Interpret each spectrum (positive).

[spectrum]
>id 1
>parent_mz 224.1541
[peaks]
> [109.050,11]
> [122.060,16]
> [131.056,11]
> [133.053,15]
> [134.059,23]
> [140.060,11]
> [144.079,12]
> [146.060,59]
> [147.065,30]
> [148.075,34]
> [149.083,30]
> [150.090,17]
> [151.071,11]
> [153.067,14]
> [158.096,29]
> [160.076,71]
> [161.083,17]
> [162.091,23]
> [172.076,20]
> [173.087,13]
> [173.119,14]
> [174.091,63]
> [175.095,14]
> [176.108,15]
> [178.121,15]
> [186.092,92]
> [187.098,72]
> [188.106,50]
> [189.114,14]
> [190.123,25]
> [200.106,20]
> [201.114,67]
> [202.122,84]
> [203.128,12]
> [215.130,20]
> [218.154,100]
No confident match or formula. tR 414 s.

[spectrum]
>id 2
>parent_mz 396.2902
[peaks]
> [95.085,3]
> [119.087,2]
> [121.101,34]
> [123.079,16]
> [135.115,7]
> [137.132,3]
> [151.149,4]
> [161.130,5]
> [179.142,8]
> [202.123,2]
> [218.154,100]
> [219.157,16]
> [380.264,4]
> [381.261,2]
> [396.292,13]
Candidate ion formulas, none certain: C26H38NO2+, score 0.78. The first would be C26H37NO2 as [M+H]+. Assuming C26H38NO2+: fragment formulas: 218.154 C14H20NO+, 179.142 C12H19O+, 121.101 C9H13+. tR 415 s.

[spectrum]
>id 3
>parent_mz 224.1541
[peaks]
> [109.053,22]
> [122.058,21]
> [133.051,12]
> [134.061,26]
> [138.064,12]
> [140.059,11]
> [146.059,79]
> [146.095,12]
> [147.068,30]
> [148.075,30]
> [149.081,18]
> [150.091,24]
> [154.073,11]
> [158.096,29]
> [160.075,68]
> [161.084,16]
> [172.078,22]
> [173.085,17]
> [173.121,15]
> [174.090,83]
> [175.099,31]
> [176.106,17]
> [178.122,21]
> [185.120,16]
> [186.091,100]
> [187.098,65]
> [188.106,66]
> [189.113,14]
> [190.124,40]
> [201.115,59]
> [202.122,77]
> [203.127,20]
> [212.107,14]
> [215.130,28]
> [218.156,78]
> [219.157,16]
Unassigned. tR 413 s.

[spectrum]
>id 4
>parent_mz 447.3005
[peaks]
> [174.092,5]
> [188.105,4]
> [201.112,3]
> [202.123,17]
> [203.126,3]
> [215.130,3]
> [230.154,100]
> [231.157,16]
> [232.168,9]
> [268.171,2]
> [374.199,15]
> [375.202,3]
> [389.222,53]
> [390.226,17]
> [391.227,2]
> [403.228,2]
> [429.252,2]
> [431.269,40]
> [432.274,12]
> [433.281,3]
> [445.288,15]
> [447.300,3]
Likely formula C29H38N2O2 ([M+H]+, ion C29H39N2O2+). (p = 0.80). tR 424 s.

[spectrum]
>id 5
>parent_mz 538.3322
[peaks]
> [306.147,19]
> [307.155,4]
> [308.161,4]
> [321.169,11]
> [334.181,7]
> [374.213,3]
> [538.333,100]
Candidate ion formulas, none certain: C26H53NO6PS+, score 0.10. tR 431 s.

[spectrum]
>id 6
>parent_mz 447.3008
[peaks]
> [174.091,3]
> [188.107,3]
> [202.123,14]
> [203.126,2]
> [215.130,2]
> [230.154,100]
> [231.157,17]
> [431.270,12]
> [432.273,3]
Fragment formulas: 431.270 C28H35N2O2+, 230.154 C15H20NO+, 202.123 C13H16NO+. Likely formula C29H38N2O2 ([M+H]+, ion C29H39N2O2+). (p = 0.76). tR 451 s.

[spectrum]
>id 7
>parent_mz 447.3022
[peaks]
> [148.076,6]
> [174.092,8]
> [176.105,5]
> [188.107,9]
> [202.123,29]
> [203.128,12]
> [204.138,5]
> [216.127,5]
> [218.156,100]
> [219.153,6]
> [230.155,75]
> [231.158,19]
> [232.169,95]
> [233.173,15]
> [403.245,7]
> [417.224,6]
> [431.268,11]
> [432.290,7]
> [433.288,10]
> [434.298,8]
Ion formula probably C29H39N2O2+. A better scan would help confirm this. (p = 0.83). tR 461 s.

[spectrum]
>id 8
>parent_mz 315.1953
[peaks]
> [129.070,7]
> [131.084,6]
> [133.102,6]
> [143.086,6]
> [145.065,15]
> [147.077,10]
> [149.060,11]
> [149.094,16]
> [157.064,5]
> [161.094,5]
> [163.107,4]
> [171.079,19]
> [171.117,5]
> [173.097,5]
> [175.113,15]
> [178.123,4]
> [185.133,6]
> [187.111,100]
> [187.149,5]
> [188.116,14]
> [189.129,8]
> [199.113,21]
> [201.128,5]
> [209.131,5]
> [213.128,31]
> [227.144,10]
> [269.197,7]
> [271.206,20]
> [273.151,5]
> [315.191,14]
Main product ions: 271.206 C19H27O+, 213.128 C15H17O+, 187.111 C13H15O+. [M+H]+ of C20H26O3; best candidate, uncertain: CC(C)c1ccc2c(c1)C(=O)CC1C(C)(C(=O)O)CCCC21C. Class: Prenol lipids. (p = 0.63). tR 409 s.
Structure candidates for C20H26O3 [M+H]+, most likely first: 63% CC(C)c1ccc2c(c1)C(=O)CC1C(C)(C(=O)O)CCCC21C; 6% CC(C)c1ccc2c(c1)C(=O)CC1C(C)(C)CCCC21C(=O)O; 5% CC(C)c1ccc2c(c1)C(=O)CC1C(C)(OC=O)CCCC21C; 4% CC(C)c1ccc2c(c1)CC(=O)C1C(C)(C(=O)O)CCCC21C; 4% CC(C)c1ccc2c(c1)C(=O)CC1(C)C(C(=O)O)CCCC21C; 18% none of these

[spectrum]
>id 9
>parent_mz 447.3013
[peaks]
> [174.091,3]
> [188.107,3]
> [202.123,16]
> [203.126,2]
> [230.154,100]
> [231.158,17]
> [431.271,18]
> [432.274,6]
Assigned ions: 431.271 C28H35N2O2+, 230.154 C15H20NO+, 202.123 C13H16NO+. Likely formula C29H38N2O2 ([M+H]+, ion C29H39N2O2+). (p = 0.76). tR 449 s.

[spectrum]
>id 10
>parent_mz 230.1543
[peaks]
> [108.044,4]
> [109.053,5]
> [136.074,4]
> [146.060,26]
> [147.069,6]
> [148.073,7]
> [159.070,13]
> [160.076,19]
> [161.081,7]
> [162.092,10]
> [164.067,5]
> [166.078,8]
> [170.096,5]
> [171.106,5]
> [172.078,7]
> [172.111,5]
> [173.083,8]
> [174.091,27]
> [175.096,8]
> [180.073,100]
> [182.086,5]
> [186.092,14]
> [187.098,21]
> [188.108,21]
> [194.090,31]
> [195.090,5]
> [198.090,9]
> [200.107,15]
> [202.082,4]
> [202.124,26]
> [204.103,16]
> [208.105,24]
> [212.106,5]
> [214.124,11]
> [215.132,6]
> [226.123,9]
Ion formula probably C15H20NO+. tR 436 s.

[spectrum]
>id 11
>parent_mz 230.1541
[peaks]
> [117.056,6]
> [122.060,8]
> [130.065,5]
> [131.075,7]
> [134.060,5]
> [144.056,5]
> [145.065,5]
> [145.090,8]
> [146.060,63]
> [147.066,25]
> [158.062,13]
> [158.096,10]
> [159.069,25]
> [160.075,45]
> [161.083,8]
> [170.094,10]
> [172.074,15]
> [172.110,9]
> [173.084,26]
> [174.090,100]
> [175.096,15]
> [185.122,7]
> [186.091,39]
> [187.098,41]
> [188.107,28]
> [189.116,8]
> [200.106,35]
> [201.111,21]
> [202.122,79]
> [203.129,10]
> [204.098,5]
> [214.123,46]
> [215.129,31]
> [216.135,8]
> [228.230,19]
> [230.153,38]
Likely formula C15H19NO ([M+H]+, ion C15H20NO+). (p = 0.83). tR 452 s.

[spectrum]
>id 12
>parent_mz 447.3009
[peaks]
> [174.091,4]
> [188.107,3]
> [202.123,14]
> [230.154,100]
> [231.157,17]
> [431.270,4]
Main product ions: 230.154 C15H20NO+, 202.123 C13H16NO+. Likely formula C29H38N2O2 ([M+H]+, ion C29H39N2O2+). (p = 0.76). tR 454 s.

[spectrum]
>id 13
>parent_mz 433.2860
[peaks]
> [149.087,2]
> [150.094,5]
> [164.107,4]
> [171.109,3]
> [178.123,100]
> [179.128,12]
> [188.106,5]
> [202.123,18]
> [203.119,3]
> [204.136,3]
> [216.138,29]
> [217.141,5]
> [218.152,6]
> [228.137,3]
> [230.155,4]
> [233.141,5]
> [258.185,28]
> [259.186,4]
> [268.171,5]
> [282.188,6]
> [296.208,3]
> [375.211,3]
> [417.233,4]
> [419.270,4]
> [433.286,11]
Main product ions: 216.138 C14H18NO+, 178.123 C11H16NO+. Ion formula probably C28H37N2O2+. (p = 0.51). tR 459 s.

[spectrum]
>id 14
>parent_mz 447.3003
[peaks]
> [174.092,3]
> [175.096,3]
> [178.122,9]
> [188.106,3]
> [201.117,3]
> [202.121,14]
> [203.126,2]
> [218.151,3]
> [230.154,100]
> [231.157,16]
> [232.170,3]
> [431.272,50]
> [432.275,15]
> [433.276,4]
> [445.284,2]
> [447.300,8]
Likely formula C29H38N2O2 ([M+H]+, ion C29H39N2O2+). A better scan would help confirm this. (p = 0.75). tR 410 s.

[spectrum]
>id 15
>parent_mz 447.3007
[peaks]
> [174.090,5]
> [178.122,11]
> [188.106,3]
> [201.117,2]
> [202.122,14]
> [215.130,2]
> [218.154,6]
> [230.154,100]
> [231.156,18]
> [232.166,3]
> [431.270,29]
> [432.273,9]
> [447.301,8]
Fragments: 431.270 C28H35N2O2+, 230.154 C15H20NO+, 202.122 C13H16NO+. Likely formula C29H38N2O2 ([M+H]+, ion C29H39N2O2+). (p = 0.75). tR 416 s.

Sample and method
Source given for the study: food metagenome
Mass spectrometer: maXis
Sample: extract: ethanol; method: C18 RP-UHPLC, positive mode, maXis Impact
Data set: GFOP - Food - Plate8 normalLQ
